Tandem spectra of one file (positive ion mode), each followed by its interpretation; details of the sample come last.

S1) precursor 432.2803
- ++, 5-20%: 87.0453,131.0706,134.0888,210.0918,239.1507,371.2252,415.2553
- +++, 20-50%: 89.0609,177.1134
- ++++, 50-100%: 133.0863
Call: Likely Nonaethylene glycol, OCCOCCOCCOCCOCCOCCOCCOCCOCCO (C18H38O10, [M+NH4]+). Class: Organooxygen compounds. Estimated probability 0.84. RT = 2.9 min.
Annotated peaks: m/z 87.0453 C4H7O2+ | m/z 89.0609 C4H9O2+ from *CCOCCO | m/z 131.0706 C6H11O3+ | m/z 133.0863 C6H13O3+ from *CCOCCOCCO | m/z 177.1134 C8H17O4+ from *CCOCCOCCOCCO | m/z 239.1507 C10H23O6+ from *OCCOCCOCCOCCOCCO | m/z 415.2553 C18H39O10+ loss of NH3
Chance of each structure for C18H38O10 [M+NH4]+: Nonaethylene glycol, OCCOCCOCCOCCOCCOCCOCCOCCOCCO (84%) | none of these (16%)

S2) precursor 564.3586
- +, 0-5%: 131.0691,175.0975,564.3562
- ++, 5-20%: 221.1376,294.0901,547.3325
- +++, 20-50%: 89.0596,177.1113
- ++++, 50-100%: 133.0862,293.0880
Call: Likely dodecaethylene glycol, OCCOCCOCCOCCOCCOCCOCCOCCOCCOCCOCCOCCO (C24H50O13, [M+NH4]+). A better scan would help confirm this. Estimated probability 0.73. RT = 3.3 min.
Annotated peaks: m/z 89.0596 C4H9O2+ from *CCOCCO | m/z 133.0862 C6H13O3+ from *CCOCCOCCO | m/z 175.0975 C8H15O4+ | m/z 177.1113 C8H17O4+ from *CCOCCOCCOCCO | m/z 221.1376 C10H21O5+ from *CCOCCOCCOCCOCCO | m/z 293.0880 C11H17O9+ | m/z 547.3325 C24H51O13+ loss of NH3 | m/z 564.3562 C24H54NO13+ (precursor)
Chance of each structure for C24H50O13 [M+NH4]+: dodecaethylene glycol, OCCOCCOCCOCCOCCOCCOCCOCCOCCOCCOCCOCCO (73%) | OCCOCCOCCOCCOCCOCCCCOCCOCCOCCOCCOCCOO (5%) | COC(COCCOCCOCCOCCOCCOCCOCCOCCOCCOCCO)OC (4%) | none of these (18%)

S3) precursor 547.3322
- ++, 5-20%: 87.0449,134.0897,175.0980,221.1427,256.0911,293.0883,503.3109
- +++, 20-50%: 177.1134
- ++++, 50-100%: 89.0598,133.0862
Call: [M+H]+ of C24H50O13; best candidate, uncertain: dodecaethylene glycol, OCCOCCOCCOCCOCCOCCOCCOCCOCCOCCOCCOCCO. Class: Organooxygen compounds. Estimated probability 0.68. RT = 3.3 min.
Annotated peaks: m/z 87.0449 C4H7O2+ | m/z 89.0598 C4H9O2+ | m/z 133.0862 C6H13O3+ | m/z 175.0980 C8H15O4+ | m/z 177.1134 C8H17O4+ | m/z 293.0883 C11H17O9+
Chance of each structure for C24H50O13 [M+H]+: dodecaethylene glycol, OCCOCCOCCOCCOCCOCCOCCOCCOCCOCCOCCOCCO (68%) | none of these (32%)

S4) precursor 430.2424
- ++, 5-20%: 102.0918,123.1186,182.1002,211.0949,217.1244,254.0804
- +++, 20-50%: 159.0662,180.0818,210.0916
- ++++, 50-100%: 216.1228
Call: Likely COC(=O)CCC(=O)OCCN1C(C)(C)CC(OC(=O)CCC(=O)OC)CC1(C)C (C21H35NO8, [M+H]+). Estimated probability 0.73. RT = 3.4 min.
Annotated peaks: m/z 102.0918 C5H12NO+ | m/z 159.0662 C7H11O4+ from *CCOC(=O)CCC(=O)OC | m/z 180.0818 C13H10N+ | m/z 210.0916 C14H12NO+ | m/z 216.1228 C10H18NO4+ | m/z 254.0804 C12H14O6+•
Chance of each structure for C21H35NO8 [M+H]+: COC(=O)CCC(=O)OCCN1C(C)(C)CC(OC(=O)CCC(=O)OC)CC1(C)C (73%) | none of these (27%)

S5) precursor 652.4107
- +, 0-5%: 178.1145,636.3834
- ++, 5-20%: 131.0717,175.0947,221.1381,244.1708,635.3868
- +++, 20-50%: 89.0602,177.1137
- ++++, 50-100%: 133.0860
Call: Likely HO-PEG14-OH, OCCOCCOCCOCCOCCOCCOCCOCCOCCOCCOCCOCCOCCOCCO (C28H58O15, [M+NH4]+). Class: Organooxygen compounds. Estimated probability 0.84. RT = 3.5 min.
Annotated peaks: m/z 89.0602 C4H9O2+ from *CCOCCO | m/z 133.0860 C6H13O3+ from *CCOCCOCCO | m/z 177.1137 C8H17O4+ from *CCOCCOCCOCCO | m/z 221.1381 C10H21O5+ from *CCOCCOCCOCCOCCO | m/z 244.1708 C16H22NO+ | m/z 635.3868 C28H59O15+ loss of NH3 | m/z 636.3834 C27H58NO15+ loss of CH4
Chance of each structure for C28H58O15 [M+NH4]+: HO-PEG14-OH, OCCOCCOCCOCCOCCOCCOCCOCCOCCOCCOCCOCCOCCOCCO (84%) | none of these (16%)

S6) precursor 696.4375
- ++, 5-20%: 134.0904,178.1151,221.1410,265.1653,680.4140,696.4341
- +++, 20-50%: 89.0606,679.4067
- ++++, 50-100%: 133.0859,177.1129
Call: Likely HO-PEG15-OH, OCCOCCOCCOCCOCCOCCOCCOCCOCCOCCOCCOCCOCCOCCOCCO (C30H62O16, [M+NH4]+). Estimated probability 0.74. RT = 3.5 min.
Annotated peaks: m/z 89.0606 C4H9O2+ from *CCOCCO | m/z 133.0859 C6H13O3+ from *CCOCCOCCO | m/z 177.1129 C8H17O4+ from *CCOCCOCCOCCO | m/z 221.1410 C13H19NO2+• | m/z 265.1653 C12H25O6+ from *CCOCCOCCOCCOCCOCCO | m/z 696.4341 C30H66NO16+ (precursor)
Chance of each structure for C30H62O16 [M+NH4]+: HO-PEG15-OH, OCCOCCOCCOCCOCCOCCOCCOCCOCCOCCOCCOCCOCCOCCOCCO (74%) | none of these (26%)

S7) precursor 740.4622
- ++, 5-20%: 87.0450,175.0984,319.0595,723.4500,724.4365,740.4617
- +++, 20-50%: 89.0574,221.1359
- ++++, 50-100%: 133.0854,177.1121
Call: [M+NH4]+ of C32H66O17; best candidate, uncertain: HO-PEG16-OH, OCCOCCOCCOCCOCCOCCOCCOCCOCCOCCOCCOCCOCCOCCOCCOCCO. A better scan would help confirm this. Estimated probability 0.56. RT = 3.6 min.
Annotated peaks: m/z 87.0450 C4H7O2+ | m/z 133.0854 C6H13O3+ | m/z 175.0984 C11H13NO+• | m/z 177.1121 C8H17O4+ | m/z 724.4365 C31H66NO17+ loss of CH4 | m/z 740.4617 C32H70NO17+ (precursor)
Chance of each structure for C32H66O17 [M+NH4]+: HO-PEG16-OH, OCCOCCOCCOCCOCCOCCOCCOCCOCCOCCOCCOCCOCCOCCOCCOCCO (56%) | none of these (44%)

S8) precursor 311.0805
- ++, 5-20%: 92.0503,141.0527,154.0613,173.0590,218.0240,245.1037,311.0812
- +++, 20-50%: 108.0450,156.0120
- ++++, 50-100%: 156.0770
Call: Likely Sulfadimethoxine, COc1cc(NS(=O)(=O)c2ccc(N)cc2)nc(OC)n1 (C12H14N4O4S, [M+H]+). Estimated probability 0.78. RT = 3.8 min.
Annotated peaks: m/z 92.0503 C6H6N+ from *c1ccc(N)cc1 | m/z 108.0450 C6H6NO+ | m/z 154.0613 C6H8N3O2+ from *Nc1cc(OC)nc(OC)n1 | m/z 156.0120 C6H6NO2S+ from *S(=O)(=O)c1ccc(N)cc1 | m/z 156.0770 C6H10N3O2+ from *Nc1cc(OC)nc(OC)n1 | m/z 218.0240 C6H8N3O4S+ from *S(=O)(=O)Nc1cc(OC)nc(OC)n1 | m/z 245.1037 C12H13N4O2+ loss of H2O2S | m/z 311.0812 C12H15N4O4S+ (precursor)
Chance of each structure for C12H14N4O4S [M+H]+: Sulfadimethoxine, COc1cc(NS(=O)(=O)c2ccc(N)cc2)nc(OC)n1 (78%) | sulphamoprine, COc1cc(OC)nc(NS(=O)(=O)c2ccc(N)cc2)n1 (9%) | Sulfadoxine, COc1ncnc(NS(=O)(=O)c2ccc(N)cc2)c1OC (5%) | none of these (8%)

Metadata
Sample origin: Homo sapiens
Instrument: maXis
Material: plasma
Study: S aureus infection biomarkers
Tags: GNPS, Metabolomics, plasma, human
